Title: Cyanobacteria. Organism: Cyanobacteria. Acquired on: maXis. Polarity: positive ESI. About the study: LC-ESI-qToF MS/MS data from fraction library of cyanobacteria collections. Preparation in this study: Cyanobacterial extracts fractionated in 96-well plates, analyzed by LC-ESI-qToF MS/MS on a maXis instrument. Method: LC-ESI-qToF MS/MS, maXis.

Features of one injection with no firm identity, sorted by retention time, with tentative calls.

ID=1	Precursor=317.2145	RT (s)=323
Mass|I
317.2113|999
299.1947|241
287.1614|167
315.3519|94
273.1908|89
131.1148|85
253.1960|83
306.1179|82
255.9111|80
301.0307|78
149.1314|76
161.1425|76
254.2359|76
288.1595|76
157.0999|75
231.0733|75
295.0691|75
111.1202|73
Best ion formula, uncertain: C20H29O3+. A better scan would help confirm this.

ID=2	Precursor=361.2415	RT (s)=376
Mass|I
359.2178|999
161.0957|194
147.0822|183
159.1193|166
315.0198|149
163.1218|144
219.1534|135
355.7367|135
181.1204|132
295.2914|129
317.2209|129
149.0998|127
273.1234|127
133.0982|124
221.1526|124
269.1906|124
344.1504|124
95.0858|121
Best ion formula, uncertain: C22H33O4+. A better scan would help confirm this.

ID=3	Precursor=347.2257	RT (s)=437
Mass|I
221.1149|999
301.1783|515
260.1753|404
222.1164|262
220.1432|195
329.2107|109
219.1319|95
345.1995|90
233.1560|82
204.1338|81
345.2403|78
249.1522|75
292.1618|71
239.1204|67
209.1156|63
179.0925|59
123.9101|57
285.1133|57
Best ion formula, uncertain: C21H31O4+. A better scan would help confirm this.
Annotated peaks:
  209.1156 C12H17O3+
  221.1149 C13H17O3+
  233.1560 C15H21O2+
  301.1783 C19H25O3+
  329.2107 C21H29O3+

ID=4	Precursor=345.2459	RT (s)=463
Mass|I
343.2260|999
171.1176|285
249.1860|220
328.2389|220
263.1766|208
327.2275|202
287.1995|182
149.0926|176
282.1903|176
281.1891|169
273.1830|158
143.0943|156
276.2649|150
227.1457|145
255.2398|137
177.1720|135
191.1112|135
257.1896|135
Best ion formula, uncertain: C22H33O3+. A better scan would help confirm this.

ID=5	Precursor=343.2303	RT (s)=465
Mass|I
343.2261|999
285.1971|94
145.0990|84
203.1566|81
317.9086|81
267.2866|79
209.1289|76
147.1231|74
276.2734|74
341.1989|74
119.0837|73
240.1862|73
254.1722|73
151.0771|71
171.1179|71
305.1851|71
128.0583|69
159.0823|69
Best ion formula, uncertain: C22H31O3+. A better scan would help confirm this.

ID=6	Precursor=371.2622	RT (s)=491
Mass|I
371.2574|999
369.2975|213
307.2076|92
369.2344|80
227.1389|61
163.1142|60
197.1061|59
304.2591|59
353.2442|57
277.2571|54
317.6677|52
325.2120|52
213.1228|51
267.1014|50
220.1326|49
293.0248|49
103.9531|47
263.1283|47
Best ion formula, uncertain: C24H35O3+. A better scan would help confirm this.

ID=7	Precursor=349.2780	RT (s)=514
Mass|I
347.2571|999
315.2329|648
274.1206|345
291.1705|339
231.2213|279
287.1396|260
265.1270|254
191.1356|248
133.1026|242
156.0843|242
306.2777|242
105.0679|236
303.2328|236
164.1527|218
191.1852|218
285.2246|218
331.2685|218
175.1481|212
Best ion formula, uncertain: C22H37O3+. A better scan would help confirm this.

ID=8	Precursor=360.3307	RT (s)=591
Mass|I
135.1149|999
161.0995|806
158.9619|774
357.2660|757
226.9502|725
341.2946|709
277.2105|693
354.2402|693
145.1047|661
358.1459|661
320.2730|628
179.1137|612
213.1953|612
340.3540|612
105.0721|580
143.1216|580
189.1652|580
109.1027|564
Best ion formula, uncertain: C24H42NO+. A better scan would help confirm this.

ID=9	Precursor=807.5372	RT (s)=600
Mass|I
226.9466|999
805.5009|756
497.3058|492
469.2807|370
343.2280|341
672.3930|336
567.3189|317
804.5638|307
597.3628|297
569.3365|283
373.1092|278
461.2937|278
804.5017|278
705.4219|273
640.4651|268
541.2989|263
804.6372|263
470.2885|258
Best ion formula, uncertain: C44H81KO8P+. Another ion of the same compound would help confirm this.

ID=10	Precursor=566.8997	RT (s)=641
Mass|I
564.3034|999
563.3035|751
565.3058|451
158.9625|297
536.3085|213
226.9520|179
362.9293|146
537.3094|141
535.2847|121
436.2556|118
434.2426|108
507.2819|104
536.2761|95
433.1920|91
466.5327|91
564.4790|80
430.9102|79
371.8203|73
Likely inorganic or metal-containing ion. A better scan would help confirm this.

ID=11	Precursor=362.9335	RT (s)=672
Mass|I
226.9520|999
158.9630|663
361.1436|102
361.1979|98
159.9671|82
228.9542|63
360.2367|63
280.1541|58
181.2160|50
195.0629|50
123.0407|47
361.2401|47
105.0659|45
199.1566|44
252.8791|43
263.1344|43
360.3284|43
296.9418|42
Likely inorganic or metal-containing ion.

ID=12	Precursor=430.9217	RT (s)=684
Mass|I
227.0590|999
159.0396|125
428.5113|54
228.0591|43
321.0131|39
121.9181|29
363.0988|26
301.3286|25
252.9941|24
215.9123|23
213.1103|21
Likely inorganic or metal-containing ion. A better scan would help confirm this.

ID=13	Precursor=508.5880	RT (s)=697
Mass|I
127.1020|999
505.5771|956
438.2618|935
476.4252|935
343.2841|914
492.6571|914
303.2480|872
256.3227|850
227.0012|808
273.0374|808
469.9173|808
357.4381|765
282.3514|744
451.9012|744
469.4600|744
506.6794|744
Best ion formula, uncertain: C35H74N+. A better scan would help confirm this.
